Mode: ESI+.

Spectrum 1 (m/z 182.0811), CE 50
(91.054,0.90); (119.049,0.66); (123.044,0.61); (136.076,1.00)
[M+H]+ of C9H11NO3; a weak lead is Tyrosine, NC(Cc1ccc(O)cc1)C(=O)O or something close to it. RT 14.8 min.
Candidates for C9H11NO3 [M+H]+, with the chance of each: Tyrosine, NC(Cc1ccc(O)cc1)C(=O)O (43%) | 3-Hydroxyphenylalanine, NC(Cc1cccc(O)c1)C(=O)O (5%) | o-Tyrosine, NC(Cc1ccccc1O)C(=O)O (5%) | other (47%)
Annotated peaks: m/z 91.054 C7H7+ (loss of C2H5NO3) | m/z 119.049 C8H7O+ (loss of CH5NO2) | m/z 123.044 C7H7O2+ (loss of C2H5NO) | m/z 136.076 C8H10NO+ (loss of CH2O2)

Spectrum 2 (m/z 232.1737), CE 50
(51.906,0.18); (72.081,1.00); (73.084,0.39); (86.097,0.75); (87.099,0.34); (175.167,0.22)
[M+H]+ of C11H22N2O3; a weak lead is ValylIsoleucine, CCC(C)C(NC(=O)C(N)C(C)C)C(=O)O or something close to it. What was isolated is the M+1 isotope of that ion. RT 14.7 min.

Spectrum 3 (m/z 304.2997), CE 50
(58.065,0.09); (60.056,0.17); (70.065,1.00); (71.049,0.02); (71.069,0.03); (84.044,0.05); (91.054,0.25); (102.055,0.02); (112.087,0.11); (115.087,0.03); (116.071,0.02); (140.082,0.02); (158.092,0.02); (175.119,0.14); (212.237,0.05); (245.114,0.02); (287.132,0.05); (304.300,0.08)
[M]+ of C21H38N; a weak lead is Benzododecinium, CCCCCCCCCCCC[N+](C)(C)Cc1ccccc1 or something close to it. The spectrum may be mixed. RT 14.8 min.
Candidates for C21H38N [M]+, with the chance of each: Benzododecinium, CCCCCCCCCCCC[N+](C)(C)Cc1ccccc1 (68%) | other (32%)
Annotated peaks: m/z 58.065 C3H8N+ | m/z 70.065 C4H8N+ | m/z 91.054 C7H7+ | m/z 212.237 C14H30N+ (loss of C7H8) | m/z 304.300 precursor

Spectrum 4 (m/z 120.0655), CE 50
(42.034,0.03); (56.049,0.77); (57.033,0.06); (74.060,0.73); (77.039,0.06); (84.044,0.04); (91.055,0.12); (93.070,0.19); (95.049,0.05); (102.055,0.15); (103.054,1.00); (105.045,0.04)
Composition C4H10NO3+; not identified further. Class: Carboxylic acids and derivatives. RT 14.7 min.
Annotated peaks: m/z 56.049 C3H6N+ (loss of CH2O2 + H2O) | m/z 57.033 C3H5O+ (loss of CH5NO2) | m/z 74.060 C3H8NO+ (loss of CH2O2) | m/z 102.055 C4H8NO2+ (loss of H2O)

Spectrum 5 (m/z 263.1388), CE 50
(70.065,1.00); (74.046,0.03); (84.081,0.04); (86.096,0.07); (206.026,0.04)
Ion C14H19N2O3+, likely [M+H]+ of C14H18N2O3; structure open. RT 14.7 min.
Annotated peaks: m/z 70.065 C4H8N+ (loss of C10H11NO3) | m/z 86.096 C5H12N+ (loss of C9H7NO3)

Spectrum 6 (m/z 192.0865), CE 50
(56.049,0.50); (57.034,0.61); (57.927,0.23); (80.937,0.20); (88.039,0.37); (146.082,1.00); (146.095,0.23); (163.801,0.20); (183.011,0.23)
Ion C7H14NO5+, likely [M+H]+ of C7H13NO5; structure open. Class: Carboxylic acids and derivatives. This scan alone may not settle the call. RT 14.8 min.
Annotated peaks: m/z 56.049 C3H6N+ (loss of C4H8O5) | m/z 57.034 C3H5O+ (loss of C4H9NO4) | m/z 88.039 C3H6NO2+ (loss of C4H8O3) | m/z 146.082 C6H12NO3+ (loss of CH2O2)

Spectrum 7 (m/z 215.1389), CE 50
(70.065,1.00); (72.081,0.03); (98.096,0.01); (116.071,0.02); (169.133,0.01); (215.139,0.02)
[M+H]+ of C10H18N2O3; probably H-Pro-Val-OH, CC(C)C(NC(=O)C1CCCN1)C(=O)O or a near isomer. Class: Carboxylic acids and derivatives. RT 14.8 min.
Candidates for C10H18N2O3 [M+H]+, with the chance of each: H-Pro-Val-OH, CC(C)C(NC(=O)C1CCCN1)C(=O)O (78%) | other (22%)
Annotated peaks: m/z 70.065 C4H8N+ (loss of C6H11NO3) | m/z 215.139 precursor

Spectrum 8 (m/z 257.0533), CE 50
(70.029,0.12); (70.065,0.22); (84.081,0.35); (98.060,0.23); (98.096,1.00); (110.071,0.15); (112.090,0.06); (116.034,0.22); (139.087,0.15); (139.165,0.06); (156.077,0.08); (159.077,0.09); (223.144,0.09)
Low-mass fragments fit 116.034 C4H6NO3+, 110.071 C5H8N3+, 98.060 C5H8NO+, 70.065 C4H8N+, 70.029 C3H4NO+. The spectrum may be mixed. RT 14.8 min.

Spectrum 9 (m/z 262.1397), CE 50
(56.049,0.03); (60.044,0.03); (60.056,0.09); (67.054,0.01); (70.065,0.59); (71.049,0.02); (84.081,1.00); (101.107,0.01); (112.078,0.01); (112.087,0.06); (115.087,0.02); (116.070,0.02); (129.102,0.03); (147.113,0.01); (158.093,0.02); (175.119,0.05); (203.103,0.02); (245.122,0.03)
[M+H]+ of C10H19N3O5; a weak lead is Alpha-Aspartyl-lysine, NCCCCC(NC(=O)C(N)CC(=O)O)C(=O)O or something close to it. Class: Carboxylic acids and derivatives. RT 14.8 min.
Annotated peaks: m/z 70.065 C4H8N+ (loss of C6H12N2O5) | m/z 84.081 C5H10N+ (loss of C5H10N2O5) | m/z 112.087 C5H10N3+ (loss of C5H10O5)

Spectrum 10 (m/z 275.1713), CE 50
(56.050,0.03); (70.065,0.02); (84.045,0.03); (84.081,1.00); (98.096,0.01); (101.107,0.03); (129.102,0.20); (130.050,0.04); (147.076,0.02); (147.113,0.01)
[M+H]+ of C11H22N4O4; a weak lead is Lys-Gln, NCCCCC(N)C(=O)NC(CCC(N)=O)C(=O)O or something close to it. Class: Carboxylic acids and derivatives. RT 14.7 min.
Candidates for C11H22N4O4 [M+H]+, with the chance of each: Lys-Gln, NCCCCC(N)C(=O)NC(CCC(N)=O)C(=O)O (61%) | other (39%)
Annotated peaks: m/z 84.081 C5H10N+ (loss of C6H13N3O4) | m/z 129.102 C6H13N2O+ (loss of C5H10N2O3) | m/z 130.050 C5H8NO3+ (loss of C6H15N3O)

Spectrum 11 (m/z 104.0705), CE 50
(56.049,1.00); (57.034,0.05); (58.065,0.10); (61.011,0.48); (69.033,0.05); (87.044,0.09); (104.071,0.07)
Ion C4H10NO2+, likely [M+H]+ of C4H9NO2; structure open. RT 14.8 min.
Candidates for C4H9NO2 [M+H]+, with the chance of each: (3-aminooxetan-3-yl)methanol, NC1(CO)COC1 (11%) | other (89%)
Annotated peaks: m/z 56.049 C3H6N+ (loss of CH4O2) | m/z 57.034 C3H5O+ (loss of CH5NO) | m/z 58.065 C3H8N+ (loss of CH2O2) | m/z 69.033 C4H5O+ (loss of H2O + NH3) | m/z 87.044 C4H7O2+ (loss of NH3) | m/z 104.071 precursor

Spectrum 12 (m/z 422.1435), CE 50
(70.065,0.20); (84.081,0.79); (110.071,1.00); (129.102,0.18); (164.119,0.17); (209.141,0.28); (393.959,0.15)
Ion C14H25N5O8P+, likely [M+H]+ of C14H24N5O8P; structure open. This scan alone may not settle the call. RT 14.7 min.
Candidates for C14H24N5O8P [M+H]+, with the chance of each: CC(C)C(NC(=O)C(N)Cc1cnc[nH]1)C(=O)NC(COP(=O)(O)O)C(=O)O (in silico) (18%) | other (82%)
Annotated peaks: m/z 70.065 C4H8N+ | m/z 84.081 C5H10N+ | m/z 110.071 C5H8N3+ | m/z 129.102 C6H13N2O+

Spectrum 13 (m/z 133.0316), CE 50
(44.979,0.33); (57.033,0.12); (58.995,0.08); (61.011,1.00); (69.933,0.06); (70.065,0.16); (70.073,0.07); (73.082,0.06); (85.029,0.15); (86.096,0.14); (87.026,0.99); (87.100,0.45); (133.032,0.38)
Mass differences fit CH2O2 to 87.026. Low-mass fragments fit 85.029 C4H5O2+, 57.033 C3H5O+. The spectrum may be mixed. RT 14.8 min.

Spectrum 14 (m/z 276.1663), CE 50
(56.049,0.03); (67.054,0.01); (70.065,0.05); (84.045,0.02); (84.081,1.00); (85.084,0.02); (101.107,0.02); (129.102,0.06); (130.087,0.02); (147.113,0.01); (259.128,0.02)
Candidate ion formulas, none certain: C10H22N5O4+ (89% of fragment height). The first would be C10H21N5O4 as [M+H]+. Assuming C10H22N5O4+: main product ions: 129.102 C6H13N2O+, 84.081 C5H10N+, 70.065 C4H8N+. The spectrum may be mixed. RT 14.7 min.

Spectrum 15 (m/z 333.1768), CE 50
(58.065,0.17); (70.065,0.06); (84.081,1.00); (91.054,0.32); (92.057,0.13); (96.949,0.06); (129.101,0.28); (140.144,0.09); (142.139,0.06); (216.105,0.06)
Ion C13H25N4O6+, likely [M+H]+ of C13H24N4O6; structure open. RT 14.8 min.
Annotated peaks: m/z 58.065 C3H8N+ | m/z 70.065 C4H8N+ | m/z 84.081 C5H10N+ | m/z 91.054 C7H7+ | m/z 129.101 C6H13N2O+ | m/z 140.144 C9H18N+ (loss of C4H7N3O6)

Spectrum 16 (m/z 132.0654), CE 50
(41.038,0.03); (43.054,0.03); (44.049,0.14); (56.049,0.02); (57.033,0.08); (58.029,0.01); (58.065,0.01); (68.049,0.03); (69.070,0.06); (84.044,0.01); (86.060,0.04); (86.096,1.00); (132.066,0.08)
Composition C5H10NO3+; not identified further. Some main peaks are unassigned, so the spectrum may be mixed. The spectrum may be mixed. RT 14.8 min.

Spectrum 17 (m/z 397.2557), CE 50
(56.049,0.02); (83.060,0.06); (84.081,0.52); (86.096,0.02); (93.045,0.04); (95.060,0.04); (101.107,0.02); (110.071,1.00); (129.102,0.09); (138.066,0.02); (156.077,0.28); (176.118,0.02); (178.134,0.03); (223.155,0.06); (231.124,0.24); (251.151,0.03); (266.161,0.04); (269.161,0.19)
[M+H]+ of C18H32N6O4; a weak lead is CC(C)CC(NC(=O)C(Cc1cnc[nH]1)NC(=O)C(N)CCCCN)C(=O)O or something close to it. RT 14.8 min.
Annotated peaks: m/z 83.060 C4H7N2+ | m/z 84.081 C5H10N+ | m/z 110.071 C5H8N3+ | m/z 129.102 C6H13N2O+ | m/z 156.077 C6H10N3O2+ | m/z 223.155 C11H19N4O+ (loss of C7H14N2O3) | m/z 269.161 C12H21N4O3+ (loss of C6H12N2O)

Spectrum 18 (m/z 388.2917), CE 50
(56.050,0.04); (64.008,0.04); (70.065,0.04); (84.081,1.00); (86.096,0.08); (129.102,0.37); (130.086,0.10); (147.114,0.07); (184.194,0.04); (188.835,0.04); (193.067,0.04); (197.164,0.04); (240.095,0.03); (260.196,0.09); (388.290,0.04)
Ion C18H38N5O4+, likely [M+H]+ of C18H37N5O4; structure open. RT 14.7 min.
Candidates for C18H37N5O4 [M+H]+, with the chance of each: lysylleucyllysine, CC(C)CC(NC(=O)C(N)CCCCN)C(=O)NC(CCCCN)C(=O)O (13%) | leucyllysyllysine, CC(C)CC(N)C(=O)NC(CCCCN)C(=O)NC(CCCCN)C(=O)O (4%) | lysylisoleucyllysine, CCC(C)C(NC(=O)C(N)CCCCN)C(=O)NC(CCCCN)C(=O)O (4%) | other (79%)
Annotated peaks: m/z 56.050 C3H6N+ | m/z 70.065 C4H8N+ | m/z 84.081 C5H10N+ | m/z 86.096 C5H12N+ | m/z 129.102 C6H13N2O+ | m/z 130.086 C6H12NO2+ | m/z 260.196 C12H26N3O3+ (loss of C6H12N2O) | m/z 388.290 precursor

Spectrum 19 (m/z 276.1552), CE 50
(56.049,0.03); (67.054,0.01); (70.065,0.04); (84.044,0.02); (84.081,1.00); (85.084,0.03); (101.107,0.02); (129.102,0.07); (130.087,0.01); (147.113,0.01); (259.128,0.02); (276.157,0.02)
[M+H]+ of C11H21N3O5; a weak lead is lysylglutamic acid, NCCCCC(N)C(=O)NC(CCC(=O)O)C(=O)O or something close to it. RT 14.8 min.
Candidates for C11H21N3O5 [M+H]+, with the chance of each: lysylglutamic acid, NCCCCC(N)C(=O)NC(CCC(=O)O)C(=O)O (54%) | gamma-Glutamyllysine, NCCCCC(NC(=O)CCC(N)C(=O)O)C(=O)O (3%) | other (43%)
Annotated peaks: m/z 84.081 C5H10N+ (loss of C6H12N2O5) | m/z 129.102 C6H13N2O+ (loss of C5H9NO4) | m/z 276.157 precursor

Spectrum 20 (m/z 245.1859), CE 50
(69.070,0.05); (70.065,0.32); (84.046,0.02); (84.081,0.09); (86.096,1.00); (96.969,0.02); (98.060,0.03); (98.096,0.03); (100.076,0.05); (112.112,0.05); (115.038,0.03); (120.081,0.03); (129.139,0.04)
[M+H]+ of C12H24N2O3; a weak lead is H-Leu-Ile-OH, CCC(C)C(NC(=O)C(N)CC(C)C)C(=O)O or something close to it. Class: Carboxylic acids and derivatives. RT 14.8 min.
Annotated peaks: m/z 69.070 C5H9+ (loss of C7H16N2O3) | m/z 70.065 C4H8N+ (loss of C8H17NO3) | m/z 84.081 C5H10N+ (loss of C7H15NO3) | m/z 86.096 C5H12N+ (loss of C7H13NO3) | m/z 100.076 C5H10NO+ (loss of C7H15NO2) | m/z 112.112 C7H14N+ (loss of C5H11NO3)

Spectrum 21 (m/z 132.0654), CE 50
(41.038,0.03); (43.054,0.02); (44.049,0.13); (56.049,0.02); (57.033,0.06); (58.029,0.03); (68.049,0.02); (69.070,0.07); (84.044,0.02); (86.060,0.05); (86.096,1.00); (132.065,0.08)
Composition C5H10NO3+; not identified further. Some main peaks are unassigned, so the spectrum may be mixed. The spectrum may be mixed. RT 14.7 min.

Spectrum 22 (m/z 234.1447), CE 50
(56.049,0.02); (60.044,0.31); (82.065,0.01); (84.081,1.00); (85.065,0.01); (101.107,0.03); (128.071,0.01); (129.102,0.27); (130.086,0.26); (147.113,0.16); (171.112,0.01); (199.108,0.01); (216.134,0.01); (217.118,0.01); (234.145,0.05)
[M+H]+ of C9H19N3O4; probably Seryl-lysine, NCCCCC(NC(=O)C(N)CO)C(=O)O or a near isomer. Class: Carboxylic acids and derivatives. RT 14.8 min.
Candidates for C9H19N3O4 [M+H]+, with the chance of each: Seryl-lysine, NCCCCC(NC(=O)C(N)CO)C(=O)O (78%) | other (22%)
Annotated peaks: m/z 60.044 C2H6NO+ (loss of C7H14N2O3) | m/z 84.081 C5H10N+ (loss of C4H10N2O4) | m/z 129.102 C6H13N2O+ (loss of C3H7NO3) | m/z 130.086 C6H12NO2+ (loss of C3H8N2O2) | m/z 147.113 C6H15N2O2+ (loss of C3H5NO2) | m/z 234.145 precursor

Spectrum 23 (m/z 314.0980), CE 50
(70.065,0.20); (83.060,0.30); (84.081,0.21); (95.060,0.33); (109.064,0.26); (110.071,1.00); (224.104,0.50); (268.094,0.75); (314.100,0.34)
Ion C12H16N3O7+, likely [M+H]+ of C12H15N3O7; structure open. RT 14.7 min.
Annotated peaks: m/z 70.065 C4H8N+ | m/z 83.060 C4H7N2+ | m/z 84.081 C5H10N+ | m/z 95.060 C5H7N2+ | m/z 109.064 C5H7N3+• | m/z 110.071 C5H8N3+ | m/z 314.100 precursor

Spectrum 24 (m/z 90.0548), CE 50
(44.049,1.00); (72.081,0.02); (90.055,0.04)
[M+H]+ of C3H7NO2; best candidate, uncertain: Alanine, CC(N)C(=O)O. RT 14.8 min.
Candidates for C3H7NO2 [M+H]+, with the chance of each: Alanine, CC(N)C(=O)O (51%) | Sarcosine, CNCC(=O)O (13%) | other (36%)
Annotated peaks: m/z 44.049 C2H6N+ (loss of CH2O2) | m/z 90.055 precursor

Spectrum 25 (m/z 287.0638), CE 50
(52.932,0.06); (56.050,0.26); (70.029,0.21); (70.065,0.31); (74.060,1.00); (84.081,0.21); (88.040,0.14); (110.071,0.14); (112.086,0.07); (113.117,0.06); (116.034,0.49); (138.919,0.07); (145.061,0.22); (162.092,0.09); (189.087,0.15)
Ion C7H16N2O8P+, likely [M+H]+ of C7H15N2O8P; structure open. Class: Carboxylic acids and derivatives. RT 14.7 min.
Candidates for C7H15N2O8P [M+H]+, with the chance of each: CC(O)C(N)C(=O)NC(COP(=O)(O)O)C(=O)O (in silico) (16%) | CC(O)C(N)C(=O)OCC(N)C(=O)OP(=O)(O)O (3%) | other (81%)
Annotated peaks: m/z 56.050 C3H6N+ | m/z 70.029 C3H4NO+ | m/z 70.065 C4H8N+ | m/z 74.060 C3H8NO+ | m/z 84.081 C5H10N+ | m/z 88.040 C3H6NO2+ (loss of C4H10NO6P) | m/z 116.034 C4H6NO3+ (loss of C3H10NO5P) | m/z 145.061 C5H9N2O3+ (loss of C2H7O5P) | m/z 189.087 C7H13N2O4+ (loss of H3PO4)

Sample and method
Organism: Escherichia coli
Acquired on: Thermo Orbitrap Exploris 240
Sample: dose: 4x MIC; time: 0 h; material: culture supernatant; strain: clinical isolate
Data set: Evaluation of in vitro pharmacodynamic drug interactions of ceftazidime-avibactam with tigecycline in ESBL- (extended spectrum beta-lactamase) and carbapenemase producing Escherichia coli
